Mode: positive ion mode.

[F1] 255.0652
81.034 6 C5H5O+
86.097 4
105.034 20 C7H5O+
109.029 5 C6H5O2+
121.029 2
127.039 2
135.092 6
141.070 5 C11H9+
147.092 3
149.108 5
152.063 23 C12H8+•
153.070 14 C12H9+
155.086 21 C12H11+
159.093 2
165.070 40 C13H9+
165.103 5
166.078 9
167.086 7 C13H11+
171.081 2
177.103 41
181.065 24 C13H9O+
182.073 13 C13H10O+•
183.081 33 C13H11O+
193.064 2
195.114 24
199.076 9 C13H11O2+
209.060 14 C14H9O2+
210.068 8
211.076 9 C14H11O2+
213.124 5
227.071 100 C14H11O3+
228.074 4
237.056 6 C15H9O3+
237.124 29
255.067 11 C15H11O4+ precursor
Call: Likely formula C15H10O4 ([M+H]+, ion C15H11O4+). It comes off at 10.9 min.

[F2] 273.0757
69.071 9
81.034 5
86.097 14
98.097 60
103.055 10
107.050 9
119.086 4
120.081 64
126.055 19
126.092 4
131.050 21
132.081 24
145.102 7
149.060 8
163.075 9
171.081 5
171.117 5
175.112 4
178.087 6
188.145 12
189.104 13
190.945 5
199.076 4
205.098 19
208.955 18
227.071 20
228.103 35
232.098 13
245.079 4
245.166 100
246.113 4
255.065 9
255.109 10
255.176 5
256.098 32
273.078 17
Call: Precursor loses CH2O2 to 227.071. Fragments with one fitting formula: 145.102 C11H13+, 126.055 C6H8NO2+, 120.081 C8H10N+, 107.050 C7H7O+, 103.055 C8H7+, 98.097 C6H12N+, 86.097 C5H12N+, 69.071 C5H9+. Commonly read as 120.081 (phenylalanine immonium), though other structures fit. No confident formula. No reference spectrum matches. It comes off at 10.9 min.

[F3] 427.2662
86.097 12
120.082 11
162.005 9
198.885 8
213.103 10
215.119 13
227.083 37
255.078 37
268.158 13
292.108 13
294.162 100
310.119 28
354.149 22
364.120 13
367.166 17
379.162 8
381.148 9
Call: Fragments with one fitting formula: 120.082 C8H10N+, 86.097 C5H12N+. No confident formula. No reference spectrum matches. It comes off at 10.9 min.

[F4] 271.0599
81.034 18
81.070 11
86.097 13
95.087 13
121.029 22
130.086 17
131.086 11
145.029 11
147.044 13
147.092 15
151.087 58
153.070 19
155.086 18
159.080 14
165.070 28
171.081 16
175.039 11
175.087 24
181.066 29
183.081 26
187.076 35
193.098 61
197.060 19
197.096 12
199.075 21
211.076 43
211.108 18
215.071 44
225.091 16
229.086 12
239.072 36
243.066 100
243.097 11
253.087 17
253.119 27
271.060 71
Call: Precursor loses CO to 243.066, C2H2O3 to 197.060. Fragments with one fitting formula: 151.087 C8H11N2O+, 86.097 C5H12N+, 81.070 C6H9+, 81.034 C5H5O+. No confident formula. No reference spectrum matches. It comes off at 10.9 min.

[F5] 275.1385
67.055 2 C5H7+
83.050 2 C5H7O+
104.058 3
105.071 3 C8H9+
119.086 4 C9H11+
120.081 3 C8H10N+
126.055 3 C6H8NO2+
131.049 3 C9H7O+
132.053 4
133.101 4 C10H13+
136.100 14 C8H12N2+•
137.108 25 C8H13N2+
147.117 4 C11H15+
149.060 4 C9H9O2+
159.081 2 C11H11O+
159.117 3 C12H15+
163.075 4 C10H11O2+
164.080 3
171.092 3 C11H11N2+
191.071 2 C11H11O3+
201.105 2
205.087 4 C12H13O3+
207.066 8
213.103 4 C13H13N2O+
215.119 11 C13H15N2O+
227.119 5 C14H15N2O+
229.107 10
230.118 8 C14H16NO2+
231.060 2
232.121 7 C13H16N2O2+•
233.080 32
239.118 3 C15H15N2O+
257.100 7
257.129 21 C15H17N2O2+
257.192 3
275.140 100 C15H19N2O3+ precursor
Call: Ion formula probably C15H19N2O3+. The call may need more than this one scan. It comes off at 10.9 min.

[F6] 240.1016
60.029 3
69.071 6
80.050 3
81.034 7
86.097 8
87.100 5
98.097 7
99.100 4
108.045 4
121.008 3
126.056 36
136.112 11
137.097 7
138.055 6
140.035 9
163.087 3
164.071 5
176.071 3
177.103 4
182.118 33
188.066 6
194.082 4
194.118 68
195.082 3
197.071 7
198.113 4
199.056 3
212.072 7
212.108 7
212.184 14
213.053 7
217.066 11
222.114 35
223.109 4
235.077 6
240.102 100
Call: Ion formula probably C15H14NO2+. The call may need more than this one scan. It comes off at 10.9 min.

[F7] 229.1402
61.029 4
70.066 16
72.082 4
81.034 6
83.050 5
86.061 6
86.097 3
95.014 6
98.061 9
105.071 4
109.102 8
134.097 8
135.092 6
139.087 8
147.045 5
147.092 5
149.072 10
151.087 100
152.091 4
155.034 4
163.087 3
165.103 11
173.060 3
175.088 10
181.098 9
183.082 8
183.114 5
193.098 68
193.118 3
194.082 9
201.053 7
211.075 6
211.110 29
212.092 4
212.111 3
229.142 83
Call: No confident formula. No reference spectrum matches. It comes off at 10.9 min.

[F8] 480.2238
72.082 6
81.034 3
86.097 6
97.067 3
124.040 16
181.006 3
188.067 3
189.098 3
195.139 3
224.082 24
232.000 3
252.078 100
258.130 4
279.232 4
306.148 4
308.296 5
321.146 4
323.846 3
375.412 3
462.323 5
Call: Fragments with one fitting formula: 124.040 C6H6NO2+, 86.097 C5H12N+, 72.082 C4H10N+. No confident formula. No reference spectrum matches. It comes off at 10.9 min.

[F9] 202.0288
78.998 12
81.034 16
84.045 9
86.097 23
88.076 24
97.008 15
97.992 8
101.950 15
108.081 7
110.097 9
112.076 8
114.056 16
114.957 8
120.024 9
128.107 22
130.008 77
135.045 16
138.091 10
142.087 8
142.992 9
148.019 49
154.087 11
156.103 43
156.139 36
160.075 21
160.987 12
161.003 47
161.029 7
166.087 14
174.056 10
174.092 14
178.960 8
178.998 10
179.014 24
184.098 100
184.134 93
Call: Fragments with one fitting formula: 114.056 C5H8NO2+, 84.045 C4H6NO+, 81.034 C5H5O+. No confident formula. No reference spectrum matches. It comes off at 10.9 min.

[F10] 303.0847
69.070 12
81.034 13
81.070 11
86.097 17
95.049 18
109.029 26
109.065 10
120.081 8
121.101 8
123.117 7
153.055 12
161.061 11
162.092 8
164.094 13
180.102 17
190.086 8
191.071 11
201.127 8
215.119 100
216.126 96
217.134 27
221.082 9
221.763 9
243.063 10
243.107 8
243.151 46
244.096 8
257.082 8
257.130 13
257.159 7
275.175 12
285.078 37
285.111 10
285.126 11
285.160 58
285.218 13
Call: Fragments with one fitting formula: 121.101 C9H13+, 120.081 C8H10N+, 109.065 C7H9O+, 109.029 C6H5O2+, 95.049 C6H7O+, 86.097 C5H12N+, 81.070 C6H9+, 81.034 C5H5O+, 69.070 C5H9+. Commonly read as 86.097 (leucine or isoleucine immonium), though other structures fit. No confident formula. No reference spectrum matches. It comes off at 10.9 min.

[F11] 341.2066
57.071 7 C4H9+
69.070 6 C5H9+
81.034 8 C5H5O+
86.097 23 C5H12N+
98.985 7
103.039 12 C4H7O3+
109.029 37 C6H5O2+
109.065 8 C7H9O+
119.049 14 C8H7O+
120.053 7
137.060 8 C8H9O2+
147.044 10 C9H7O2+
148.048 10
151.039 6 C8H7O3+
177.055 9 C10H9O3+
182.118 16 C10H16NO2+
201.103 8
207.113 10
217.170 15 C14H21N2+
219.149 8 C13H19N2O+
221.166 90 C13H21N2O+
222.168 6
245.165 14 C15H21N2O+
253.047 11
253.086 7
263.176 100 C15H23N2O2+
267.121 8
273.123 9
281.187 8 C15H25N2O3+
295.115 6
296.128 7
300.054 7
323.095 14
323.141 9
323.197 16
324.127 18
Call: Ion formula probably C17H29N2O5+. It comes off at 10.9 min.

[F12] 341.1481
57.071 14 C4H9+
70.066 12 C4H8N+
81.034 23 C5H5O+
81.071 15 C6H9+
85.066 11 C5H9O+
86.097 33 C5H12N+
95.086 16 C7H11+
98.985 12
109.029 26 C6H5O2+
109.066 29 C7H9O+
119.050 14 C8H7O+
123.117 11 C9H15+
128.035 11 C5H6NO3+
137.060 15 C8H9O2+
147.045 16 C9H7O2+
182.118 18 C10H16NO2+
201.103 14 C12H13N2O+
217.172 22 C14H21N2+
219.150 13 C13H19N2O+
221.055 12 C8H10N2NaO4+
221.165 43 C13H21N2O+
233.064 14
235.181 12
245.166 12 C15H21N2O+
263.175 56
273.125 22 C15H17N2O3+
291.101 10
295.111 22
305.130 10
313.111 22
318.066 11
323.108 37
323.141 35
323.198 27
324.126 18
341.148 100 C17H22N2NaO4+ precursor
Call: Likely formula C17H22N2O4 ([M+Na]+, ion C17H22N2NaO4+). This ion alone may not settle the call. It comes off at 10.9 min.

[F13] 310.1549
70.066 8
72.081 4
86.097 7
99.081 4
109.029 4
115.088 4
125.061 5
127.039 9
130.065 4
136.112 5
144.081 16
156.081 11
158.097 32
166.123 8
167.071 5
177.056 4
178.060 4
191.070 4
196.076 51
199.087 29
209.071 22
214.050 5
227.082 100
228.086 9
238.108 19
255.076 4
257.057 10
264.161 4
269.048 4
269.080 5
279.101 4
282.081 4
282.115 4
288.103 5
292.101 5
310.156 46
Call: Formula candidates: C18H20N3O2+ 0.74. If right, neutral C18H19N3O2, [M+H]+. If C18H20N3O2+: assigned ions: 227.082 C13H11N2O2+, 209.071 C13H9N2O+, 199.087 C12H11N2O+, 196.076 C13H10NO+, 166.123 C10H16NO+, 158.097 C11H12N+, 156.081 C11H10N+, 144.081 C10H10N+, 136.112 C9H14N+, 130.065 C9H8N+, 125.061 C7H9O2+, 109.029 C6H5O2+, 86.097 C5H12N+, 72.081 C4H10N+, 70.066 C4H8N+. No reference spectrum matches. It comes off at 10.9 min.

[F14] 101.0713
56.966 13
59.061 13 C2H7N2+
60.045 100 C2H6NO+
61.029 7
70.013 7
79.019 8
85.029 5
Call: Ion formula probably C4H9N2O+. It comes off at 10.9 min.

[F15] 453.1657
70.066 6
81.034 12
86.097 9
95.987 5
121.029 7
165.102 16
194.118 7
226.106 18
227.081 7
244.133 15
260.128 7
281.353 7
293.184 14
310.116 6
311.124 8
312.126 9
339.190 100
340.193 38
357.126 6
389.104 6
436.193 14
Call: Fragments with one fitting formula: 86.097 C5H12N+, 81.034 C5H5O+, 70.066 C4H8N+. No confident formula. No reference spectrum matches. It comes off at 10.9 min.

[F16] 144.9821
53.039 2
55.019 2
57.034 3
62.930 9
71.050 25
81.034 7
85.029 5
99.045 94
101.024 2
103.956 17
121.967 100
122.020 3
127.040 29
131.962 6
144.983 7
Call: Reads as inorganic or metal-containing ion. This scan alone may not settle the call. It comes off at 10.9 min.

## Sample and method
Source given for the study: cereal vinegar sediment (food)
Acquired on: Q Exactive HF-X
Material: cereal vinegar sediment
Method: positive mode, HSS T3, Q Exactive HF-X
Extract: 80% methanol
Data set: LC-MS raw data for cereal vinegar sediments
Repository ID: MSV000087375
